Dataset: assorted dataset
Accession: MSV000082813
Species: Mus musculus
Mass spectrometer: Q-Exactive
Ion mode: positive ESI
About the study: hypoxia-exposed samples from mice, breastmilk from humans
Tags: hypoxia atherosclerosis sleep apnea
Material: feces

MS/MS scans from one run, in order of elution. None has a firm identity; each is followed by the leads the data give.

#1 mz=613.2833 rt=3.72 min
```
"180.1025","1000" "C10H14NO2+"
"462.2681","402"
"126.0225","232" "C2H8NO3S+"
"337.2531","219"
"181.1058","159"
"480.2786","136"
"463.2714","130"
"319.2425","123"
"209.1331","78"
"227.1434","78" "C16H19O+"
"208.0645","65" "C7H14NO4S+"
"338.2564","56"
"498.2891","55"
"199.1490","39"
"481.2814","38"
"227.1798","37"
"213.1644","36"
"159.1171","36"
"305.1870","29"
"320.2459","25"
"211.1487","24"
"185.1332","23"
```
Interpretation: Tentatively 3-Sulfocholyltaurine, CC(CCC(=O)NCCS(=O)(=O)O)C1CCC2C3C(O)CC4CC(OS(=O)(=O)O)CCC4(C)C3CC(O)C12C or a related isomer (C26H45NO10S2, [M+NH4]+). Class: Steroids and steroid derivatives.
Candidates for C26H45NO10S2 [M+NH4]+, with the chance of each: 3-Sulfocholyltaurine, CC(CCC(=O)NCCS(=O)(=O)O)C1CCC2C3C(O)CC4CC(OS(=O)(=O)O)CCC4(C)C3CC(O)C12C, p=0.13; CC(CCC(=O)NCCS(=O)(=O)O)C1CCC2C3C(OS(=O)(=O)O)CC4CC(O)CCC4(C)C3CC(O)C12C, p=0.06; CC(CCC(=O)NCCS(=O)(=O)O)C1CCC2C3C(OS(=O)(=O)O)C(O)C4CC(O)CCC4(C)C3CCC12C, p=0.04; none of these, p=0.77

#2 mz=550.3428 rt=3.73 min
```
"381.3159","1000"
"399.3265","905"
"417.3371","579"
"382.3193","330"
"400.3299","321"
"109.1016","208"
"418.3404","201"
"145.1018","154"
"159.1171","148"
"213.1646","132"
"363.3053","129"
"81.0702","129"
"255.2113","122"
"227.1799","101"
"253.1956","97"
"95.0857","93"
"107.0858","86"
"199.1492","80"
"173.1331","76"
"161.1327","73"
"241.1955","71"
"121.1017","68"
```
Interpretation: Composition C27H52NO8S+; not identified further.

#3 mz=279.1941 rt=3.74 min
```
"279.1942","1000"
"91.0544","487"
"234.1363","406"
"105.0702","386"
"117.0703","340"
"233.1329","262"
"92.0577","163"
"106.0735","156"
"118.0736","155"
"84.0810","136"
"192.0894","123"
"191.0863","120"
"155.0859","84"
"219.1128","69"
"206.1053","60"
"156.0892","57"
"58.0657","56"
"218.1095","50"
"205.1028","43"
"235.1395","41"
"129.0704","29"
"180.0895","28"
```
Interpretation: Best ion formula, uncertain: C20H24N+. What was isolated is the M+1 isotope of that ion.

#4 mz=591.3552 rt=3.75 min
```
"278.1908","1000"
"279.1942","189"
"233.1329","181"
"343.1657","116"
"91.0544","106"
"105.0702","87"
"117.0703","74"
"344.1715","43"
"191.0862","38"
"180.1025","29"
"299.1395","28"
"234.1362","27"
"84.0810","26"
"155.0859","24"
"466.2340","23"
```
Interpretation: By mass alone: 117.0703 C9H9+, 105.0702 C8H9+, 91.0544 C7H7+. Candidate ion formulas, none certain: C34H47N4O5+ 0.11.

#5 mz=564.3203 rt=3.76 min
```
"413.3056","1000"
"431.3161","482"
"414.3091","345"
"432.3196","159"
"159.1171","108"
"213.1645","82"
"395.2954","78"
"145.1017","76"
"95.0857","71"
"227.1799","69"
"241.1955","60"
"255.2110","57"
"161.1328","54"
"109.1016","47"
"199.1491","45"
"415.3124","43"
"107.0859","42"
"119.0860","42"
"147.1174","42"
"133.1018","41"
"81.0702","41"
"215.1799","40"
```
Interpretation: Likely formula C27H46O9S ([M+NH4]+, ion C27H50NO9S+).

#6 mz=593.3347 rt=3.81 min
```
"344.1733","1000" "C19H24N2O4+•"
"278.1909","948" "C20H24N+"
"343.1659","392" "C19H23N2O4+"
"180.1025","387" "C10H14NO2+"
"279.1943","387"
"345.1790","312"
"233.1330","164" "C18H17+"
"593.3340","155" "C33H45N4O6+ (precursor)"
"126.0225","138"
"468.2500","99" "C26H34N3O5+"
"91.0544","94" "C7H7+"
"117.0703","88" "C9H9+"
"470.2651","87" "C26H36N3O5+"
"105.0702","81" "C8H9+"
"469.2566","79"
"285.1604","78" "C17H21N2O2+"
"303.1708","77" "C17H23N2O3+"
"280.1979","66"
"480.2788","63"
"234.1364","59"
"166.0867","48" "C9H12NO2+"
"181.1057","46"
```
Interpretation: Best ion formula, uncertain: C33H45N4O6+. Class: Tetrapyrroles and derivatives. A better scan would help confirm this.
Candidates for C33H44N4O6 [M+H]+, with the chance of each: CCC1=C(C)C(Cc2[nH]c(C=C3N=C(CC4NC(=O)C(C)C4CC)C(C)=C3CCC(=O)O)c(CCC(=O)O)c2C)NC1=O (in silico), p=0.11; none of these, p=0.89

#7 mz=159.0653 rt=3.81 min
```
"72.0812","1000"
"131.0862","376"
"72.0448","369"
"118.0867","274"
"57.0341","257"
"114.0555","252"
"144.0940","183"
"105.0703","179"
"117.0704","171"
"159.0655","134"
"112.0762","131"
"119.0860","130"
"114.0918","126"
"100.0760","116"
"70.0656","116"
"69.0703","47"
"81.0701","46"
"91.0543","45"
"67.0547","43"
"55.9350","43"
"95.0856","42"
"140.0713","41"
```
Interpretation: By mass alone: 114.0555 C5H8NO2+, 105.0703 C8H9+, 57.0341 C3H5O+.

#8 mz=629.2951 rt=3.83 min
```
"313.1527","1000"
"202.0848","609" "C10H13NNaO2+"
"327.1320","348"
"325.1527","246"
"381.1426","211"
"315.1685","202"
"180.1024","143" "C10H14NO2+"
"629.2955","127" "C33H42N4NaO7+ (precursor)"
"295.1421","126"
"314.1564","119"
"328.1357","77"
"382.1489","75"
"188.0690","68" "C9H11NNaO2+"
"146.0581","66" "C7H9NNaO+"
"339.1320","58"
"203.0880","57"
"147.0661","54"
"329.1476","52"
"171.0658","49" "C8H11O4+"
"326.1557","47"
"234.1129","28"
"148.0739","28"
```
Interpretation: Likely formula C33H42N4O7 ([M+Na]+, ion C33H42N4NaO7+). Class: Tetrapyrroles and derivatives.
